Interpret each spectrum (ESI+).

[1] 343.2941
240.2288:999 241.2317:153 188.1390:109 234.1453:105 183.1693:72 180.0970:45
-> The ion is C19H39N2O3+. Some main peaks are unassigned, so the spectrum may be mixed. RT 7.4 min.

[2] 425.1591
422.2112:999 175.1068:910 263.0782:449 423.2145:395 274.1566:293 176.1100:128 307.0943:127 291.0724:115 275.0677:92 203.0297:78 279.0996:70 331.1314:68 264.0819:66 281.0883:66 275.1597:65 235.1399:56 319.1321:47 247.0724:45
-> Best ion formula, uncertain: C24H25O7+. Some main peaks are unassigned, so the spectrum may be mixed. RT 7.8 min.

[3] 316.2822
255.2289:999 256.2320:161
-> Best ion formula, uncertain: C18H38NO3+. Some main peaks are unassigned, so the spectrum may be mixed. RT 8.0 min.

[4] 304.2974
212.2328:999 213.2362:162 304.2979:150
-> Best ion formula, uncertain: C21H38N+. This scan alone may not settle the call. Some main peaks are unassigned, so the spectrum may be mixed. RT 8.2 min.

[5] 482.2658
482.2659:999[C27H36N3O5+ (precursor)] 255.1096:546[C12H17NO5+•] 323.1740:128 221.1245:128 256.1132:69 261.2184:52 210.0868:49[C9H12N3O3+] 224.1600:44[C8H22N3O4+] 454.2704:44[C26H36N3O4+ loss of CO] 391.2088:40 351.1696:40[C21H23N2O3+] 188.1389:39[C8H18N3O2+] 327.1684:38 295.1787:35 170.1123:35 277.2138:32 279.2286:32 206.0998:31 293.2101:28 232.1142:27 233.2229:27 204.0495:26 324.1757:24 275.1985:24 480.5131:23 369.1793:23
-> Best ion formula, uncertain: C27H36N3O5+. Confidence 0.56. RT 8.4 min.

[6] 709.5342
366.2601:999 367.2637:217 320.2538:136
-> Best ion formula, uncertain: C38H74N2NaO8+. Confidence 0.54. RT 8.8 min.

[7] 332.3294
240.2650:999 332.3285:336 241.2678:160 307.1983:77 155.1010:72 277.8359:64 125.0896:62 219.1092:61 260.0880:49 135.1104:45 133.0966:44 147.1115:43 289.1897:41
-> Best ion formula, uncertain: C23H42N+. Some main peaks are unassigned, so the spectrum may be mixed. RT 8.9 min.

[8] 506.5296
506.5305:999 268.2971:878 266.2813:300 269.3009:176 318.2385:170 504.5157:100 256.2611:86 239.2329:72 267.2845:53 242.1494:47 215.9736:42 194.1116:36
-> Best ion formula, uncertain: C34H68NO+. Some main peaks are unassigned, so the spectrum may be mixed. RT 9.7 min.

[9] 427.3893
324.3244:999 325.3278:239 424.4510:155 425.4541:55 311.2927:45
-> The ion is C25H51N2O3+. RT 10.1 min.

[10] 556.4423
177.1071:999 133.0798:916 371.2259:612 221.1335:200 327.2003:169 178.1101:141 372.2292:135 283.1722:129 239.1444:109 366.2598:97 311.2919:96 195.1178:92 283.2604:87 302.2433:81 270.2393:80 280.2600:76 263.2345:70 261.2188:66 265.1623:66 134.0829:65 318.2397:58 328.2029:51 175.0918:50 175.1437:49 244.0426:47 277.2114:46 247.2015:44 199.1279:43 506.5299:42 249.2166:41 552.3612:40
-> Best ion formula, uncertain: C28H62NO9+. Some main peaks are unassigned, so the spectrum may be mixed. RT 10.2 min.

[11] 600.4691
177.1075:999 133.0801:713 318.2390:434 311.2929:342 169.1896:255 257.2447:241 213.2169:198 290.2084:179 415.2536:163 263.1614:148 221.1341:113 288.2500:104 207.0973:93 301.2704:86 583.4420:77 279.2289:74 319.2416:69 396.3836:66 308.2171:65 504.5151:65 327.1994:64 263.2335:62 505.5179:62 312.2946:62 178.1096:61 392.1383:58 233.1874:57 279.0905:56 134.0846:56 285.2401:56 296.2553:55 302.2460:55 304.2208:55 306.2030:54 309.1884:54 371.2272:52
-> Best ion formula, uncertain: C30H66NO10+. Some main peaks are unassigned, so the spectrum may be mixed. RT 10.3 min.

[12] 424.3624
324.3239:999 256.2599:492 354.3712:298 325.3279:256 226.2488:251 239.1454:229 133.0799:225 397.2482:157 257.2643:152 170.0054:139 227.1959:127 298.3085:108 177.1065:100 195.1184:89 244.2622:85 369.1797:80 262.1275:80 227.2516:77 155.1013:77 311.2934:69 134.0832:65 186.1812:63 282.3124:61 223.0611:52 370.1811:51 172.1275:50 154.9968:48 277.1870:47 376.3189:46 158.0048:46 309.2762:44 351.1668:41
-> Best ion formula, uncertain: C22H50NO6+. RT 10.3 min.

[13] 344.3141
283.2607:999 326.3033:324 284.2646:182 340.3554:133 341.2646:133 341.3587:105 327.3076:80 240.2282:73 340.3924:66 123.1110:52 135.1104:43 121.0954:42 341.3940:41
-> The ion is C20H42NO3+. RT 10.5 min.

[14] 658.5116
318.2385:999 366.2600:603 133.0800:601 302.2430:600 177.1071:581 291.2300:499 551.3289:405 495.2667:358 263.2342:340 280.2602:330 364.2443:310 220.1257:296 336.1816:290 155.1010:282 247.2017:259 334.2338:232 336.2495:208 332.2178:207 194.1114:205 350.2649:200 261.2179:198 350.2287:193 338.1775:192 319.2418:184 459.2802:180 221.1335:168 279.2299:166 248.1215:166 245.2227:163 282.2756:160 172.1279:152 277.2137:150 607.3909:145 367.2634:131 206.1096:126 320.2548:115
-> Best ion formula, uncertain: C33H72NO11+. The call may need more than this one scan. RT 10.7 min.

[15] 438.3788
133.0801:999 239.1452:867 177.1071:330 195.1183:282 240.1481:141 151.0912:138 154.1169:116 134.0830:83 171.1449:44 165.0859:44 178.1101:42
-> Best ion formula, uncertain: C23H52NO6+. This scan alone may not settle the call. Some main peaks are unassigned, so the spectrum may be mixed. RT 10.8 min.

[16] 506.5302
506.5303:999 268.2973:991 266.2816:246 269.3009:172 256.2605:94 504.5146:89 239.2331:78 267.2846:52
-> Best ion formula, uncertain: C34H68NO+. RT 10.9 min.

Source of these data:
Source: Aspergillus terreus
Acquired on: impact II
Strain: NIH2624
Method: impact II
Medium: YPD
Extract: butanol
Data set: Aspergillus terreus NIH2624 in different media
